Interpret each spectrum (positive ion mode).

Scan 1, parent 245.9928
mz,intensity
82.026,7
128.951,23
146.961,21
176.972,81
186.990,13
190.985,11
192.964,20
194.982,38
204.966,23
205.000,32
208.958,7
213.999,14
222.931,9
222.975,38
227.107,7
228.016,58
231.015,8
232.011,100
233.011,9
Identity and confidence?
Likely inorganic or metal-containing ion. A better scan would help confirm this. Confidence 0.78. Eluted at 25 s.

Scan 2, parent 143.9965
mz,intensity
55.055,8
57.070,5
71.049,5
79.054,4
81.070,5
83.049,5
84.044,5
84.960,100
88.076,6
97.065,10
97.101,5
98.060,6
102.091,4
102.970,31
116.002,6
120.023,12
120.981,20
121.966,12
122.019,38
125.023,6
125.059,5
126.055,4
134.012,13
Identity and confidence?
Unassigned. Eluted at 20 s.

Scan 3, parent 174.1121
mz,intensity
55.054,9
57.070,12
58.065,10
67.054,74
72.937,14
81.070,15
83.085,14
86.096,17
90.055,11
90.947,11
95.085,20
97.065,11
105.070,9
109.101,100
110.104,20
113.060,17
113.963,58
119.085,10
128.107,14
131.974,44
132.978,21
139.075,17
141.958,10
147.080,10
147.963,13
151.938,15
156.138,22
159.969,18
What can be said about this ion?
Composition C8H16NO3+; not identified further. Eluted at 22 s.

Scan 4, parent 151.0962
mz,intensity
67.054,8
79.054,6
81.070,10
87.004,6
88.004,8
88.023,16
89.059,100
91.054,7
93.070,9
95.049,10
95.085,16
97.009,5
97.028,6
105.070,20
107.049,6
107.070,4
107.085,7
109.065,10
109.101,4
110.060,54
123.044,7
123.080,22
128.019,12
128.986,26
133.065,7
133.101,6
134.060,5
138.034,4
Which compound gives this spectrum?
Ion C6H15O4+, likely [M+H]+ of C6H14O4; structure open. Eluted at 24 s.

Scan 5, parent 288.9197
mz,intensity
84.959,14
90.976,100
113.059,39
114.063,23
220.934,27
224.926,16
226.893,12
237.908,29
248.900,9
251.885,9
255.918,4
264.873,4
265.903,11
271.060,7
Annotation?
Likely inorganic or metal-containing ion. Confidence 0.80. Eluted at 22 s.

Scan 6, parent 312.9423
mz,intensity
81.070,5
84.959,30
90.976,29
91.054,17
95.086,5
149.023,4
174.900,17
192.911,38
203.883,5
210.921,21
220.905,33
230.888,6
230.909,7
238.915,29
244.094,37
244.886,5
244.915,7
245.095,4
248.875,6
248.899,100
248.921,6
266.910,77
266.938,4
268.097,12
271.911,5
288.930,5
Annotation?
Likely inorganic or metal-containing ion. Confidence 0.80. Eluted at 22 s.

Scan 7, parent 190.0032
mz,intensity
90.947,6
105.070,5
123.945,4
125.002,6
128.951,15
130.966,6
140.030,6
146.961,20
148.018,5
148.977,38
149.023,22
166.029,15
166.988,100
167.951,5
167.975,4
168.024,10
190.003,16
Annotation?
Likely inorganic or metal-containing ion. A better scan would help confirm this. Confidence 0.78. Eluted at 25 s.

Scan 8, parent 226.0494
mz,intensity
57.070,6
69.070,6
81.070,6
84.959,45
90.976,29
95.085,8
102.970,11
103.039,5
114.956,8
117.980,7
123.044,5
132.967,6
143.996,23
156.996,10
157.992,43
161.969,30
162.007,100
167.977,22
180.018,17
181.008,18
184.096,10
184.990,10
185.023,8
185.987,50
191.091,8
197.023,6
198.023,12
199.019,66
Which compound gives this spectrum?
Small ions: 103.039 C4H7O3+, 69.070 C5H9+, 57.070 C4H9+. Eluted at 31 s.

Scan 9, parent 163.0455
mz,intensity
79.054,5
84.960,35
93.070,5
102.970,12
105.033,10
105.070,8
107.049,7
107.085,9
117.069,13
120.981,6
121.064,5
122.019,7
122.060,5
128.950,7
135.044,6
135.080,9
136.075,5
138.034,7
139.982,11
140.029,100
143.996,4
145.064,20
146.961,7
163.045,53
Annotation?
Small ions: 117.069 C9H9+. Eluted at 23 s.

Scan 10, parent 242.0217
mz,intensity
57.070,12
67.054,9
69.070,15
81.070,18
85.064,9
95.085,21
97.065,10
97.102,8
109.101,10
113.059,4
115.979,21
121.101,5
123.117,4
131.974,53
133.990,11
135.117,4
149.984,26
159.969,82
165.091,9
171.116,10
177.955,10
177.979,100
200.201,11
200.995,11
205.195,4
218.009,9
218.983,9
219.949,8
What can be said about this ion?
Small ions: 67.054 C5H7+. Eluted at 37 s.

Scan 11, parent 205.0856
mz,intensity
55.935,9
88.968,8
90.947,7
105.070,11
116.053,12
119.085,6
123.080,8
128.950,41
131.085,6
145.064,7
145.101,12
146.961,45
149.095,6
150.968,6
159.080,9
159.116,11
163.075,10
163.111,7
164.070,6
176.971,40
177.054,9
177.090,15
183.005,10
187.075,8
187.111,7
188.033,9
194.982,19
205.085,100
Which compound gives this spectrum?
Best ion formula, uncertain: C12H13O3+. Eluted at 23 s.

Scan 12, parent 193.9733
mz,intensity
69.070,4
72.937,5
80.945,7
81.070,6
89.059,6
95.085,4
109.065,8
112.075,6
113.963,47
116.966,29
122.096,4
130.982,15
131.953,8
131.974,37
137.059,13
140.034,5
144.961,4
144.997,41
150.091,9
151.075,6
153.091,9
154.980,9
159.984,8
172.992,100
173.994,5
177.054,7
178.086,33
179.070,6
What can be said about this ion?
Not annotated. Eluted at 25 s.

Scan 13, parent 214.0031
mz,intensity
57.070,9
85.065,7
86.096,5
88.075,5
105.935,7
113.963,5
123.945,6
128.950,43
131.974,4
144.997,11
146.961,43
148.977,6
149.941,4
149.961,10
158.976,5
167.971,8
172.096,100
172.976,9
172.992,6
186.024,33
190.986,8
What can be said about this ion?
Likely iron adduct ion: FeC6H10N2O3+. Confidence 0.91. Eluted at 25 s.

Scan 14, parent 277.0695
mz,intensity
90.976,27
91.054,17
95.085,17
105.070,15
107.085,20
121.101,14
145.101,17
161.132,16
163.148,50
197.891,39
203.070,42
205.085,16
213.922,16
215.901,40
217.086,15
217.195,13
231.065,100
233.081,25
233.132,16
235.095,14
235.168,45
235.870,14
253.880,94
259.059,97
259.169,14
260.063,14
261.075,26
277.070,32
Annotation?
Ion C14H13O6+, likely [M+H]+ of C14H12O6; structure open. Eluted at 27 s.

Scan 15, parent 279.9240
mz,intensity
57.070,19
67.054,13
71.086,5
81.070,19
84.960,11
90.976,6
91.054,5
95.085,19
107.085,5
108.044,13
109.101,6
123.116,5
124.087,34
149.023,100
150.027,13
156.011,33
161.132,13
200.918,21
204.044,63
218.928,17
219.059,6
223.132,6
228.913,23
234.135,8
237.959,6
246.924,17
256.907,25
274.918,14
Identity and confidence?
Small ions: 71.086 C5H11+, 67.054 C5H7+, 57.070 C4H9+. Eluted at 30 s.

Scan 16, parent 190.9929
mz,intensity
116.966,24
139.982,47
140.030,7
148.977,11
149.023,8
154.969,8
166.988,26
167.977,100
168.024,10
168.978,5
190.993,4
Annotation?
Likely inorganic or metal-containing ion. Confidence 0.80. Eluted at 36 s.

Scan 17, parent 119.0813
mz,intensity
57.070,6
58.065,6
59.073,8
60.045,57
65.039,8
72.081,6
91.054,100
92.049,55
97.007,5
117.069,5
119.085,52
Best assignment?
The ion at 60.045 would be the monomer if this is a proton-bound dimer. Small ions: 72.081 C4H10N+, 60.045 C2H6NO+, 58.065 C3H8N+, 57.070 C4H9+. Eluted at 23 s.

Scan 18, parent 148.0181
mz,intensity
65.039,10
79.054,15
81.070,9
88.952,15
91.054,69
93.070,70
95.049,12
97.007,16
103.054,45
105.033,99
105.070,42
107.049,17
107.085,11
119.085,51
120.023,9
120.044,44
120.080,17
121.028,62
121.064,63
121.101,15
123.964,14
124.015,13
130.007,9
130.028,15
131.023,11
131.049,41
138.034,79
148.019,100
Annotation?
No confident match or formula. Eluted at 27 s.

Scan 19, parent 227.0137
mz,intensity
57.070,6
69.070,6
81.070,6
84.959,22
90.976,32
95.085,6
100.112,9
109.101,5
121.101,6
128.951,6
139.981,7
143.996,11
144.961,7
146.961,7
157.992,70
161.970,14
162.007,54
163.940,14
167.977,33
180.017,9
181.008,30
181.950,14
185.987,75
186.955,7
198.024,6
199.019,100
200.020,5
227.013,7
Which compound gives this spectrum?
Losses from the precursor: CO to 199.019, CH2O2 to 181.008. Eluted at 29 s.

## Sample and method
MS platform: Q Exactive
Study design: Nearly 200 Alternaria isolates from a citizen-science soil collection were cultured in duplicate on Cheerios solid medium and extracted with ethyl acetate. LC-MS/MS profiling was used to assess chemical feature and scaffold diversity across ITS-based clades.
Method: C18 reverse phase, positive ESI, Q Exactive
Run type: blank
Dataset: Chemical and Genetic Fungal Diversity
